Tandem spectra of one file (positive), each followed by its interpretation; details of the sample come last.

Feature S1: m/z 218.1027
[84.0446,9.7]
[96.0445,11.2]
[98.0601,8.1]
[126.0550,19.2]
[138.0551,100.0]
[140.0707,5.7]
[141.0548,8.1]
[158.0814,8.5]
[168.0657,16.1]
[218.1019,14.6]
By mass alone: 158.0814 C7H12NO3+, 141.0548 C7H9O3+, 140.0707 C7H10NO2+, 126.0550 C6H8NO2+, 98.0601 C5H8NO+, 96.0445 C5H6NO+, 84.0446 C4H6NO+. Eluted at 0.9 min.

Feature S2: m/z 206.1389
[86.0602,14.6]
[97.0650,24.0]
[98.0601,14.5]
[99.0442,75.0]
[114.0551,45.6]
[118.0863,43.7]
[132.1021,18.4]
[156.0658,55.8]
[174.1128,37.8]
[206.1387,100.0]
By mass alone: 174.1128 C8H16NO3+, 132.1021 C6H14NO2+, 118.0863 C5H12NO2+, 86.0602 C4H8NO+. Eluted at 1.1 min.

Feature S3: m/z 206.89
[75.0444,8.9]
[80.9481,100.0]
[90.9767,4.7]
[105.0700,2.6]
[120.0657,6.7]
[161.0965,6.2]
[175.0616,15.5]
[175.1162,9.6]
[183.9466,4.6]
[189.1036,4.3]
Unknown. Eluted at 0.6 min.

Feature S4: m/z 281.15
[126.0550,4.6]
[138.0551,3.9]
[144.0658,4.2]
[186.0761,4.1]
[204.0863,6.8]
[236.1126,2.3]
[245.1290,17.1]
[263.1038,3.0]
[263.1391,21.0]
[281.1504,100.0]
By mass alone: 144.0658 C6H10NO3+, 138.0551 C7H8NO2+, 126.0550 C6H8NO2+. Eluted at 0.7 min.

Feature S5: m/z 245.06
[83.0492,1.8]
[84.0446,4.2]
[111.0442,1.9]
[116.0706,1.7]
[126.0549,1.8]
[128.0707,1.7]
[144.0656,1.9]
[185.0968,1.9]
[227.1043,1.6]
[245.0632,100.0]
By mass alone: 144.0656 C6H10NO3+, 128.0707 C6H10NO2+, 126.0549 C6H8NO2+, 116.0706 C5H10NO2+, 111.0442 C6H7O2+, 84.0446 C4H6NO+, 83.0492 C5H7O+. Commonly read as 84.0446 (glutamate or glutamine fragment), though other structures fit. Eluted at 1.0 min.

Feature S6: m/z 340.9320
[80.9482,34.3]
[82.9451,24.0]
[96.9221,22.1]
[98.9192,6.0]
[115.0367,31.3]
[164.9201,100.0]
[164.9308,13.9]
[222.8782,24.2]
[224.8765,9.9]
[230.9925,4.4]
Likely inorganic or metal-containing ion. (p = 0.80). Eluted at 0.6 min.

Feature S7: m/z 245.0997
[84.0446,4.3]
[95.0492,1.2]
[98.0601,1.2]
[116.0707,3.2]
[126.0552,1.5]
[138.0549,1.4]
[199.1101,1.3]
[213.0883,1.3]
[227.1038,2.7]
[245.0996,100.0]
By mass alone: 138.0549 C7H8NO2+, 126.0552 C6H8NO2+, 116.0707 C5H10NO2+, 98.0601 C5H8NO+, 95.0492 C6H7O+, 84.0446 C4H6NO+. Commonly read as 84.0446 (glutamate or glutamine fragment), though other structures fit. Eluted at 0.9 min.

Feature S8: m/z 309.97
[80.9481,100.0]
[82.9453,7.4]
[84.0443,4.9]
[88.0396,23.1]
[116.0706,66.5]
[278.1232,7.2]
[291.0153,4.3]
Likely inorganic or metal-containing ion. This scan alone may not settle the call. (p = 0.77). Eluted at 0.6 min.

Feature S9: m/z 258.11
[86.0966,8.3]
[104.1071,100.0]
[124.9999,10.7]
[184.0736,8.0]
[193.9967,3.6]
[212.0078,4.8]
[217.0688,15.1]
By mass alone: 104.1071 C5H14NO+, 86.0966 C5H12N+. Commonly read as 104.1071 (choline), though other structures fit. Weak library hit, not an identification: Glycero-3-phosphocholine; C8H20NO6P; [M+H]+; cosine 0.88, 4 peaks. Eluted at 0.6 min.

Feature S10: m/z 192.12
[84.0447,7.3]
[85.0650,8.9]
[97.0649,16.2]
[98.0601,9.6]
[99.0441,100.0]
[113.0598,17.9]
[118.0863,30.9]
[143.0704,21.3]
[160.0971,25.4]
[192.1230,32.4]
By mass alone: 118.0863 C5H12NO2+. Eluted at 1.0 min.

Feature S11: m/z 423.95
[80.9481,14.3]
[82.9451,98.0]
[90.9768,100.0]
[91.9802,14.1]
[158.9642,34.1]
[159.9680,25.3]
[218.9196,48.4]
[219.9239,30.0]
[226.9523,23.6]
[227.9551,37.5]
Likely inorganic or metal-containing ion. (p = 0.80). Eluted at 0.6 min.

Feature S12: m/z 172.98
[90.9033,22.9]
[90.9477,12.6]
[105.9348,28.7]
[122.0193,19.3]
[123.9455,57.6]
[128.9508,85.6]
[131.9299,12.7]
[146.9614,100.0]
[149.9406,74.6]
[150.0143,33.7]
Likely inorganic or metal-containing ion. (p = 0.80). Eluted at 0.8 min.

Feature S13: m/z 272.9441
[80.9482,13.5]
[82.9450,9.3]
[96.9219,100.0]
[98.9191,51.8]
Likely inorganic or metal-containing ion. (p = 0.80). Eluted at 0.6 min.

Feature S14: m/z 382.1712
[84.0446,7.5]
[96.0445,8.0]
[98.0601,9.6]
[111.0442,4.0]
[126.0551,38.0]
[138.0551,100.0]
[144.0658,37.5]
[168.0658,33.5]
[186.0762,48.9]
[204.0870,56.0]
By mass alone: 168.0658 C8H10NO3+, 144.0658 C6H10NO3+, 138.0551 C7H8NO2+, 126.0551 C6H8NO2+, 98.0601 C5H8NO+, 96.0445 C5H6NO+, 84.0446 C4H6NO+. Eluted at 1.1 min.

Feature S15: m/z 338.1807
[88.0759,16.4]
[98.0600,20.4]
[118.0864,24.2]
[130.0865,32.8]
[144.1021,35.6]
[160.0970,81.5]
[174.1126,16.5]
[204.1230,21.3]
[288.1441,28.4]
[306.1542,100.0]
By mass alone: 174.1126 C8H16NO3+, 160.0970 C7H14NO3+, 144.1021 C7H14NO2+, 130.0865 C6H12NO2+, 118.0864 C5H12NO2+, 98.0600 C5H8NO+, 88.0759 C4H10NO+. Eluted at 1.1 min.

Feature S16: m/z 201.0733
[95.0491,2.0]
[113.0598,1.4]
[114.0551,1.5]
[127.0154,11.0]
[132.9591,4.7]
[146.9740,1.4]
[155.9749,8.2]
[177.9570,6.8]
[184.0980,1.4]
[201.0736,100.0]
Unknown. Eluted at 1.0 min.

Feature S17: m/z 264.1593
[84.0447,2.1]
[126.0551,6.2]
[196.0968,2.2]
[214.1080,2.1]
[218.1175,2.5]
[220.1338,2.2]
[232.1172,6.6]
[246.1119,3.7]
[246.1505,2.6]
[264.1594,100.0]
By mass alone: 126.0551 C6H8NO2+, 84.0447 C4H6NO+. Commonly read as 84.0447 (glutamate or glutamine fragment), though other structures fit. Eluted at 0.7 min.

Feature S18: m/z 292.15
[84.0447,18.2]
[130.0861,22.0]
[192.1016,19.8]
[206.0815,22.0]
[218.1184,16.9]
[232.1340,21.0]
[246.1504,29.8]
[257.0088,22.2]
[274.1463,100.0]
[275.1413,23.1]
By mass alone: 130.0861 C6H12NO2+, 84.0447 C4H6NO+. Commonly read as 84.0447 (glutamate or glutamine fragment), though other structures fit. Eluted at 0.7 min.

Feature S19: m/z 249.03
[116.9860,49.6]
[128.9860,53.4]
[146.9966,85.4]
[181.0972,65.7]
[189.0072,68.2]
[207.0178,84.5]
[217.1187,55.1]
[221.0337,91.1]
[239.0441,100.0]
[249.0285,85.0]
Unassigned. Eluted at 0.8 min.

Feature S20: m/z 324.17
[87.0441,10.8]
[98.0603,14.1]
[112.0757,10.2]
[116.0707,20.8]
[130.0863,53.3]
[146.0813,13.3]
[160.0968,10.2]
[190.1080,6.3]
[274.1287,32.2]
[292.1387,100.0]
By mass alone: 160.0968 C7H14NO3+, 146.0813 C6H12NO3+, 130.0863 C6H12NO2+, 116.0707 C5H10NO2+, 112.0757 C6H10NO+, 98.0603 C5H8NO+, 87.0441 C4H7O2+. Eluted at 0.7 min.

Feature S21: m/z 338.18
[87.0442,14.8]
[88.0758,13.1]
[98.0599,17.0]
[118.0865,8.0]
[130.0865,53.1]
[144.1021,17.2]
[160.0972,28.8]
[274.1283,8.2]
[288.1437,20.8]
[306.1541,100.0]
By mass alone: 160.0972 C7H14NO3+, 144.1021 C7H14NO2+, 130.0865 C6H12NO2+, 118.0865 C5H12NO2+, 98.0599 C5H8NO+, 88.0758 C4H10NO+, 87.0442 C4H7O2+. Eluted at 0.7 min.

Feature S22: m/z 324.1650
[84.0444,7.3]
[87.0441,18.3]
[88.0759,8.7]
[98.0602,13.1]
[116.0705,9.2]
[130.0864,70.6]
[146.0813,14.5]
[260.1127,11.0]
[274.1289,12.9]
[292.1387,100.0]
By mass alone: 146.0813 C6H12NO3+, 130.0864 C6H12NO2+, 116.0705 C5H10NO2+, 98.0602 C5H8NO+, 88.0759 C4H10NO+, 87.0441 C4H7O2+, 84.0444 C4H6NO+. Eluted at 1.2 min.

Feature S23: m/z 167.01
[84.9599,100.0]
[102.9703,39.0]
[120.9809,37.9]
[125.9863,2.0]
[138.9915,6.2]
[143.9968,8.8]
Reads as calcium adduct ion (CaC3H8N2O2Na+). (p = 0.86). Eluted at 0.7 min.

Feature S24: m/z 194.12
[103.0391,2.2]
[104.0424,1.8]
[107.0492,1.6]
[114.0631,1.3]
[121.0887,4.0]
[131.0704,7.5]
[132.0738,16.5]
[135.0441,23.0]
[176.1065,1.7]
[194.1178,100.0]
Unassigned. Eluted at 0.6 min.

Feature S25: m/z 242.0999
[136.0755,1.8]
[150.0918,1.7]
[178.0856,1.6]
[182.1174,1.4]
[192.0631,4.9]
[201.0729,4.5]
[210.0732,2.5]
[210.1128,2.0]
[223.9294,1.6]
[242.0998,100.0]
Unassigned. Eluted at 1.0 min.

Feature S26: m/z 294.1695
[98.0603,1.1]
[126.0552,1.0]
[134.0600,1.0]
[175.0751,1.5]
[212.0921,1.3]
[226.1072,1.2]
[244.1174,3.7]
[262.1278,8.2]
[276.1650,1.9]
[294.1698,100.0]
By mass alone: 126.0552 C6H8NO2+, 98.0603 C5H8NO+. Eluted at 0.7 min.

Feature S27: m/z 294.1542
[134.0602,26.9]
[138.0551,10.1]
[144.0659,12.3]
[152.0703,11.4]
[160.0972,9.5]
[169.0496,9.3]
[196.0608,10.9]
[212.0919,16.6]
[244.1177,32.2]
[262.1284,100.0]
By mass alone: 160.0972 C7H14NO3+, 144.0659 C6H10NO3+, 138.0551 C7H8NO2+. Eluted at 1.1 min.

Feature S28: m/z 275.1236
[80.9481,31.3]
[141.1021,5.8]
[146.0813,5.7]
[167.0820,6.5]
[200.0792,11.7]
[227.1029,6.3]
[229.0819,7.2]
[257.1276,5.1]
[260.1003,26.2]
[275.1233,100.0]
By mass alone: 167.0820 C8H11N2O2+, 146.0813 C6H12NO3+, 141.1021 C7H13N2O+. Eluted at 0.7 min.

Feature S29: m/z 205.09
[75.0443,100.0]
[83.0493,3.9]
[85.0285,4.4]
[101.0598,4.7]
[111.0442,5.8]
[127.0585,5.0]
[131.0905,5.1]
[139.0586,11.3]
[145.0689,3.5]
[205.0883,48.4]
By mass alone: 75.0443 C3H7O2+. Eluted at 0.7 min.

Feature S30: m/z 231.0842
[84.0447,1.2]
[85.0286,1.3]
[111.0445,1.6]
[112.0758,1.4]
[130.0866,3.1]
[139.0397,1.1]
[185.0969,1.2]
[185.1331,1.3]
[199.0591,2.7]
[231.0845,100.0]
By mass alone: 112.0758 C6H10NO+, 84.0447 C4H6NO+. Commonly read as 84.0447 (glutamate or glutamine fragment), though other structures fit. Eluted at 0.7 min.

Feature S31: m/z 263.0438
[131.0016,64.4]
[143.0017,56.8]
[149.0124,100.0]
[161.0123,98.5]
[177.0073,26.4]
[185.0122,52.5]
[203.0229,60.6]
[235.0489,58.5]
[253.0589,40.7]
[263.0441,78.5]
Likely metal adduct ion. (p = 0.86). Eluted at 0.9 min.

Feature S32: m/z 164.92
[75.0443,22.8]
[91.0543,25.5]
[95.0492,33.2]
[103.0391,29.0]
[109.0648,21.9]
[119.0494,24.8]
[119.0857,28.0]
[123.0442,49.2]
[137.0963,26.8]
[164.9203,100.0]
Unknown. Eluted at 0.6 min.

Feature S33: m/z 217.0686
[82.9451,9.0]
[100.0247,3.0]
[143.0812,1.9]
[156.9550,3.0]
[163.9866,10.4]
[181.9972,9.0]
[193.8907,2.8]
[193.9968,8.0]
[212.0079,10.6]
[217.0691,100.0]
By mass alone: 143.0812 C6H11N2O2+. Eluted at 0.7 min.

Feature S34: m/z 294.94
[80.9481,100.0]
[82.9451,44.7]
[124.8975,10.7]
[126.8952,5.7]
Likely inorganic or metal-containing ion. (p = 0.80). Eluted at 0.6 min.

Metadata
Source given for the study: environmental samples
MS platform: Q Exactive
Study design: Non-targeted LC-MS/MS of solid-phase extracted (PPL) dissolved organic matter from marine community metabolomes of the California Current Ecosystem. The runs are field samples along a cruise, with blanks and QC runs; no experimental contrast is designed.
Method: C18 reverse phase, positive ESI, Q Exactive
Material: seawater dissolved organic matter
Extract: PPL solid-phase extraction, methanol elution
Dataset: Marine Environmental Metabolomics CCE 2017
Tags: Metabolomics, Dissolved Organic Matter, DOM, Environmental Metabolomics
